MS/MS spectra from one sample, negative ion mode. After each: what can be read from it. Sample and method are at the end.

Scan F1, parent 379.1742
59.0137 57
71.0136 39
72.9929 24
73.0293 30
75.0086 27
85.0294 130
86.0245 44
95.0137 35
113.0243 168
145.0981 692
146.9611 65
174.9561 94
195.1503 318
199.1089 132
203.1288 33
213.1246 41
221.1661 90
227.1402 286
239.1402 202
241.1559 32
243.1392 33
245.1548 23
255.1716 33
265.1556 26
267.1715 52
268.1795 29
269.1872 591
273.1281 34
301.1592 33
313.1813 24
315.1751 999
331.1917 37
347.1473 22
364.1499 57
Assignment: Tentative formulas, best first: C15H27N2O9- 0.19. Precursor loses C6H12O6 to 199.1089. Small ions: 113.0243 C5H5O3-, 85.0294 C4H5O2-, 59.0137 C2H3O2-. Often a marker: 113.0243 (hexuronic acid or hexose fragment); isomers are possible. Energy setting: 40.

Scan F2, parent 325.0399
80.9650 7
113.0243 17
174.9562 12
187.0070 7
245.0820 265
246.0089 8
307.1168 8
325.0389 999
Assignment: Best ion formula, uncertain: C14H13O7S-. Confidence 0.51. Energy setting: 20.

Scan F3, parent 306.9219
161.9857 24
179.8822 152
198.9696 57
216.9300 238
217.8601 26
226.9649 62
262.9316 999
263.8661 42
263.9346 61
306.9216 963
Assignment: Likely inorganic or metal-containing ion. Confidence 0.80. Energy setting: 10.

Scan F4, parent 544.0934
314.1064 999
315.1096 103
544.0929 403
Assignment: Tentative formulas, best first: C25H22NO11S- 0.08. Energy setting: 10.

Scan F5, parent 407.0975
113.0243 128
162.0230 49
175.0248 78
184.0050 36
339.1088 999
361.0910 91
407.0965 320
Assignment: Tentative formulas, best first: C13H20N4O9P- 0.11. Small ions: 113.0243 C5H5O3-. Energy setting: 15.

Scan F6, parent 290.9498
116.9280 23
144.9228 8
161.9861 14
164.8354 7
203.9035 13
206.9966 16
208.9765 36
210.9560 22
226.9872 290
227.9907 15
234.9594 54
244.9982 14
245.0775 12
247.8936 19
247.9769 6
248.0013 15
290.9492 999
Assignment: Likely inorganic or metal-containing ion. Confidence 0.80. Energy setting: 10.

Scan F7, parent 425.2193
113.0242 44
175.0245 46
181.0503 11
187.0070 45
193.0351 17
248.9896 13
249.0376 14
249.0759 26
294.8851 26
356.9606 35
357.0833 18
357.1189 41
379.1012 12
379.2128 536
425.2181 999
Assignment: Best ion formula, uncertain: C22H33O8-. Confidence 0.78. Energy setting: 15.

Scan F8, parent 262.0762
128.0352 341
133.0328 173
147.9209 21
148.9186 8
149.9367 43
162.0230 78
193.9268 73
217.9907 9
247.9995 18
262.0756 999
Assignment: Best ion formula, uncertain: C10H16NO5S-. Confidence 0.65. Energy setting: 10.

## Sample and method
Species named by the depositors: Homo sapiens
Project: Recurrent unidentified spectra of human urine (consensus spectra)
